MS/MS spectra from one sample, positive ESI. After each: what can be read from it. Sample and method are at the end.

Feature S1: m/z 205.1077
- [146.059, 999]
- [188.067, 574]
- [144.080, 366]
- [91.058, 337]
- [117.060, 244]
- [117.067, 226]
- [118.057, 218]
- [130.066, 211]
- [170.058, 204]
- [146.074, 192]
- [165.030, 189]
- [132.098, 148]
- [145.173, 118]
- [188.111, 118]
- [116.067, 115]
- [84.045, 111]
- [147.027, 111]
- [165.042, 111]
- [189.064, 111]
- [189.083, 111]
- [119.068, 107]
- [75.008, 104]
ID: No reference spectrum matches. No confident formula. Fragments with one fitting formula: 75.008 C2H3O3+. Eluted at 6.3 min.

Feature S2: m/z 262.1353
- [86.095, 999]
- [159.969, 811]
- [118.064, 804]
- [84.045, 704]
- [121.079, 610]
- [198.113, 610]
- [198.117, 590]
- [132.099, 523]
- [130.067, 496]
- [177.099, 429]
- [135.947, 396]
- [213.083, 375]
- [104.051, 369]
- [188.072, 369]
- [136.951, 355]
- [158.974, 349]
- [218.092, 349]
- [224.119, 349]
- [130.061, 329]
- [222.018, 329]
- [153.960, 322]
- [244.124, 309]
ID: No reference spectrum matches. No confident formula. Precursor loses H2O to 244.124, CH2O2 + H2O to 198.117. Fragments with one fitting formula: 86.095 C5H12N+, 84.045 C4H6NO+. Often a marker: 84.045 (glutamate or glutamine fragment); isomers are possible. Eluted at 6.3 min.

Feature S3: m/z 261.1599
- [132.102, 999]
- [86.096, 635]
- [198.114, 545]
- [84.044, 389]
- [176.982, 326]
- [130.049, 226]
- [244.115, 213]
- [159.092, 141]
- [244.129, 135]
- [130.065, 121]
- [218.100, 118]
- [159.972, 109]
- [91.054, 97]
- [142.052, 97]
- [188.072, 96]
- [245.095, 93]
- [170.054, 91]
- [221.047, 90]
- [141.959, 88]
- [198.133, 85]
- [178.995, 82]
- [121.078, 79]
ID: Likely formula C15H20N2O2 ([M+H]+, ion C15H21N2O2+). A better scan would help confirm this. Eluted at 6.3 min.
Peaks:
84.044 C4H6NO+
86.096 C5H12N+
91.054 C7H7+
130.065 C9H8N+
132.102 C6H14NO2+
159.092 C10H11N2+
188.072 C11H10NO2+ loss of C4H11N

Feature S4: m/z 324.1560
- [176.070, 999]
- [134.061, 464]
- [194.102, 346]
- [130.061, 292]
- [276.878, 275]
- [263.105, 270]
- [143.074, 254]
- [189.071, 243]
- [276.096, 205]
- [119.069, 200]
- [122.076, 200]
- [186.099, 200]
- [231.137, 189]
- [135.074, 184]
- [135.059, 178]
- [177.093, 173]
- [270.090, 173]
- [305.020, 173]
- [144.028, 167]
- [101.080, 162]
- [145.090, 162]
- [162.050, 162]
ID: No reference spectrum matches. No confident formula. Fragments with one fitting formula: 119.069 C5H11O3+. Eluted at 6.3 min.

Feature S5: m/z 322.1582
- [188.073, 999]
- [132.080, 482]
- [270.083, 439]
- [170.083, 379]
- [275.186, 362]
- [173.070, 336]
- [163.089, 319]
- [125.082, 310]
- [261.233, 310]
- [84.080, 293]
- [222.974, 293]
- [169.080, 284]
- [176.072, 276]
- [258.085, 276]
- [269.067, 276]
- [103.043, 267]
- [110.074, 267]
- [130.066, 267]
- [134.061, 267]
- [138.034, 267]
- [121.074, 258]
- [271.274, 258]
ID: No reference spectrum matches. No confident formula. Fragments with one fitting formula: 84.080 C5H10N+. Often a marker: 84.080 (lysine or pipecolate immonium); isomers are possible. Eluted at 6.4 min.

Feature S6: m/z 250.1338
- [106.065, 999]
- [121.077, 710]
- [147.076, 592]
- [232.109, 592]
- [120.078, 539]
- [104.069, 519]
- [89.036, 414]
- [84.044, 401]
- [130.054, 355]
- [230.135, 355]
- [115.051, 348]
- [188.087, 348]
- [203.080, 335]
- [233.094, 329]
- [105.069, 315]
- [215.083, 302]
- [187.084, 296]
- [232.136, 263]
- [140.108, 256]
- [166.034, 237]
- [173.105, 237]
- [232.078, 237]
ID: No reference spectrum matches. No confident formula. Eluted at 6.4 min.

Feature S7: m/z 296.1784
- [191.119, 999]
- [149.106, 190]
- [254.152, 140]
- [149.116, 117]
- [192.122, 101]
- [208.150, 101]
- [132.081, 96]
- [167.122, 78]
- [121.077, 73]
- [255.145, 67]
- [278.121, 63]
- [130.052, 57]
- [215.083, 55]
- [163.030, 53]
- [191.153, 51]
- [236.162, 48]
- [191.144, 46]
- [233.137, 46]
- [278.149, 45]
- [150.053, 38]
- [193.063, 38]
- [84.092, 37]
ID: Likely formula C18H21N3O ([M+H]+, ion C18H22N3O+). Eluted at 6.4 min.
Peaks:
121.077 C7H9N2+
132.081 C9H10N+
149.106 C9H13N2+
191.119 C11H15N2O+
191.144 C13H19O+
191.153 C12H19N2+
254.152 C17H20NO+ loss of CH2N2

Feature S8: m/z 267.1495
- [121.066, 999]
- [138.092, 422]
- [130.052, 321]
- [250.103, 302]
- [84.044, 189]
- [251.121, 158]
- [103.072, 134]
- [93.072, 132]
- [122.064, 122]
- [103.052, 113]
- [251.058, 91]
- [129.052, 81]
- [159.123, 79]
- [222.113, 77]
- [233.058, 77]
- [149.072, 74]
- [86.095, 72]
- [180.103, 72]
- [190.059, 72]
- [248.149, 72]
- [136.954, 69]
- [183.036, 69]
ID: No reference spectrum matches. No confident formula. Fragments with one fitting formula: 93.072 C7H9+, 86.095 C5H12N+. Eluted at 6.4 min.

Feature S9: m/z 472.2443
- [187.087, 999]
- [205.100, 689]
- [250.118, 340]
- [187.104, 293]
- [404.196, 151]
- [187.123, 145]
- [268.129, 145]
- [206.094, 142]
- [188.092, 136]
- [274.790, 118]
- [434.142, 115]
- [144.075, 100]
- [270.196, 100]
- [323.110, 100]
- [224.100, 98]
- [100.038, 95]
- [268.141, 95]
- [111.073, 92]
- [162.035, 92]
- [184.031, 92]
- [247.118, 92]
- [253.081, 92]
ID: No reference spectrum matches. No confident formula. Eluted at 6.6 min.

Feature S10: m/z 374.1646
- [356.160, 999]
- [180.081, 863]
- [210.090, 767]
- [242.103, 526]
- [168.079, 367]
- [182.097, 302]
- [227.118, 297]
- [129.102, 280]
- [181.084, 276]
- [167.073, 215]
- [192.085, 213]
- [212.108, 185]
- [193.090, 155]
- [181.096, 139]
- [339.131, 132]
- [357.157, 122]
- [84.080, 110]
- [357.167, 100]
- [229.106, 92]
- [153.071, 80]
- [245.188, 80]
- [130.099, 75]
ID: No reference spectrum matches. No confident formula. Precursor loses C6H10O5 to 212.108. Fragments with one fitting formula: 84.080 C5H10N+. Eluted at 6.7 min.

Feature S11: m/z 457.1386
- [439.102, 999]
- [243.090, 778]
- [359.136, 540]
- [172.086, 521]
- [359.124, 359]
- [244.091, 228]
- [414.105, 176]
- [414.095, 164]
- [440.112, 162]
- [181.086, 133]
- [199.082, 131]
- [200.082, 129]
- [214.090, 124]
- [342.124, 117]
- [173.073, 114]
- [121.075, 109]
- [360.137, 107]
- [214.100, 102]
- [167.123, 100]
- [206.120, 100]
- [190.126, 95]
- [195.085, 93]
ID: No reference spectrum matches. Ranked ion formulas (unconfirmed): C21H21N4O8+, score 0.45; C25H21N4O3S+, score 0.12. Precursor loses NH3 to 440.112. Eluted at 6.9 min.

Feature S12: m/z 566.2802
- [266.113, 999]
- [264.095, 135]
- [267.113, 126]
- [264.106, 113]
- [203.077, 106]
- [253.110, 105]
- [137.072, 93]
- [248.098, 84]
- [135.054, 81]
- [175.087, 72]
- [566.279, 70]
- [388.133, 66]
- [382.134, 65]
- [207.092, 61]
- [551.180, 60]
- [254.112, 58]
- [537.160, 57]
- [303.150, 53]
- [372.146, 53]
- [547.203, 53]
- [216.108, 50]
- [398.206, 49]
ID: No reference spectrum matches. Ranked ion formulas (unconfirmed): C25H45NO11P+, score 0.09. Eluted at 7.0 min.

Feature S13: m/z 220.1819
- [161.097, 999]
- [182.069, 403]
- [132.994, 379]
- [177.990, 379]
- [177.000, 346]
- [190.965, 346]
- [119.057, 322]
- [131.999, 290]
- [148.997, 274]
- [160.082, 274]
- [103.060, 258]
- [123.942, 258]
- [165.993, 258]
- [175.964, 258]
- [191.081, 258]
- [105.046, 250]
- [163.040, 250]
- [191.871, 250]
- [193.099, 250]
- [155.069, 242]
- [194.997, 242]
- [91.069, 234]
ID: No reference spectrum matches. No confident formula. Eluted at 7.0 min.

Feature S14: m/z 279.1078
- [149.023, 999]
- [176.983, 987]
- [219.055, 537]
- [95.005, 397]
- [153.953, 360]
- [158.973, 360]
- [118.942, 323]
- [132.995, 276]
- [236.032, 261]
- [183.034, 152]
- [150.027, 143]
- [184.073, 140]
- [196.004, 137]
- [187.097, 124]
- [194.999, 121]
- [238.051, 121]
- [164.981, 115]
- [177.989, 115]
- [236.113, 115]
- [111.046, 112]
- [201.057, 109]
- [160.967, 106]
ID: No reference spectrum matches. No confident formula. Precursor loses C6H6 to 201.057. Fragments with one fitting formula: 111.046 C6H7O2+. Eluted at 7.1 min.

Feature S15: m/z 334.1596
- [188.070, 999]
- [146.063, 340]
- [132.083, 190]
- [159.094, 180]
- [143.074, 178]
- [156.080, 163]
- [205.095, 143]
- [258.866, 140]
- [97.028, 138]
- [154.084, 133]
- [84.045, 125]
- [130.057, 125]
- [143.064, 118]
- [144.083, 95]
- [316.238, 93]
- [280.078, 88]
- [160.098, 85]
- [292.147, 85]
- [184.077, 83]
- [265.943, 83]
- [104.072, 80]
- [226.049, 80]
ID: Ion formula probably C17H21FN3O3+. Eluted at 7.2 min.
Peaks:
84.045 C4H6NO+
104.072 C4H10NO2+
132.083 C6H11FNO+
144.083 C7H11FNO+
146.063 C6H9FNO2+
159.094 C7H12FN2O+
205.095 C11H13N2O2+
292.147 C15H19FN3O2+ loss of C2H2O
Structure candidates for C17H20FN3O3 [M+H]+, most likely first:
NC1(C(=O)NC(Cc2c[nH]c3ccccc23)C(=O)O)CCCC1F (in silico): 11%
other: 89%

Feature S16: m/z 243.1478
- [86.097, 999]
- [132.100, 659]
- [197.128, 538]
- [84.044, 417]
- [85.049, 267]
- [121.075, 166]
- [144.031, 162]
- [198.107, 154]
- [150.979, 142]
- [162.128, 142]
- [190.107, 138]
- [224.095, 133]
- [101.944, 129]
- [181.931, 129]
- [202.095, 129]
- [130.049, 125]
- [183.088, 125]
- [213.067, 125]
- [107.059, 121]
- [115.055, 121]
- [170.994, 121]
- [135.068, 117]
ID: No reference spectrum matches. Ranked ion formulas (unconfirmed): C10H19N4O3+, score 0.15. Fragments with one fitting formula: 86.097 C5H12N+. Often a marker: 86.097 (leucine or isoleucine immonium); isomers are possible. Eluted at 7.2 min.

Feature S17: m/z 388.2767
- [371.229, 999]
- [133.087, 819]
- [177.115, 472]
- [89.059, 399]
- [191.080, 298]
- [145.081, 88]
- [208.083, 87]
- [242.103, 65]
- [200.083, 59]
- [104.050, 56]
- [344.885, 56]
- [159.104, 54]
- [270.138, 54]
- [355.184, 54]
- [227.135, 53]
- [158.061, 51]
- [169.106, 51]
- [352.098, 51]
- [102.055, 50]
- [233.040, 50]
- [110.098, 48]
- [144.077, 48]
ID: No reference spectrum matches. Ranked ion formulas (unconfirmed): C20H38NO6+, score 0.08. Fragments with one fitting formula: 89.059 C4H9O2+. Often a marker: 89.059 (polyethylene glycol unit); isomers are possible. Eluted at 7.2 min.

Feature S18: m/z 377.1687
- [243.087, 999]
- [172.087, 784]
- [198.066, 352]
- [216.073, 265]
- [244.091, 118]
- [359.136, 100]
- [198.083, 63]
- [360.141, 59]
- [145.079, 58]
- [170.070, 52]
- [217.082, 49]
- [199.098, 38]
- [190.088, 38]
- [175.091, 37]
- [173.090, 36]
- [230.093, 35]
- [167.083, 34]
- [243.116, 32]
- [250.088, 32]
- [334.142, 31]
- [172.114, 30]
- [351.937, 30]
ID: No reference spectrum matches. Ranked ion formulas (unconfirmed): C18H25N4O3S+, score 0.40. Eluted at 7.2 min.

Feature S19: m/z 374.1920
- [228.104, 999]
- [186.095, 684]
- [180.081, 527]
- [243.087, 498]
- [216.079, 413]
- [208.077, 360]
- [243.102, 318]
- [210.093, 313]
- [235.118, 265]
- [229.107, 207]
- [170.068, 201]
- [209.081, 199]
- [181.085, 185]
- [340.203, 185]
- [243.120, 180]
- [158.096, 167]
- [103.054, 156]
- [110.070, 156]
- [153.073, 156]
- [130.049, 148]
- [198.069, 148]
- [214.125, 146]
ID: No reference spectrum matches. Ranked ion formulas (unconfirmed): C20H28N3O2S+, score 0.26. Precursor loses H2S to 340.203. Eluted at 7.2 min.

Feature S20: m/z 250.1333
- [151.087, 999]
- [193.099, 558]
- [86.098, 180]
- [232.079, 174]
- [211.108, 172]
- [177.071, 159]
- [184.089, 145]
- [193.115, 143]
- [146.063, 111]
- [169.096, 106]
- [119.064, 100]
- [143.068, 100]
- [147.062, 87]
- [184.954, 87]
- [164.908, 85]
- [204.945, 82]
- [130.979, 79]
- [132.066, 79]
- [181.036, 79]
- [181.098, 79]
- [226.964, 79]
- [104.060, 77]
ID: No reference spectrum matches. No confident formula. Fragments with one fitting formula: 86.098 C5H12N+. Often a marker: 86.098 (leucine or isoleucine immonium); isomers are possible. Eluted at 7.4 min.

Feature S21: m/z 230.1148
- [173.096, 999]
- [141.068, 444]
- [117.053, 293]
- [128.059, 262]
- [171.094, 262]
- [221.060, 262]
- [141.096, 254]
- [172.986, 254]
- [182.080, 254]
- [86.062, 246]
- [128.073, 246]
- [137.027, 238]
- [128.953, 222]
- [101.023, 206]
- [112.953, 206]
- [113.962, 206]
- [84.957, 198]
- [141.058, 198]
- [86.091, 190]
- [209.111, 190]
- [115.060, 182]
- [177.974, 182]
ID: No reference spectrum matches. No confident formula. Eluted at 7.5 min.

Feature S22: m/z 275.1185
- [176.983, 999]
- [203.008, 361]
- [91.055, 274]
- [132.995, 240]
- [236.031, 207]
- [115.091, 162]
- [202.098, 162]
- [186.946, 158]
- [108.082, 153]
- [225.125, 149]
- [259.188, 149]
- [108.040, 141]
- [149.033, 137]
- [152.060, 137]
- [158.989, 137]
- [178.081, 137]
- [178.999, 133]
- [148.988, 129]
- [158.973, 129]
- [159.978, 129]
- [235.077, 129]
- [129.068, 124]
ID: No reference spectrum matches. No confident formula. Fragments with one fitting formula: 108.082 C7H10N+. Eluted at 7.5 min.
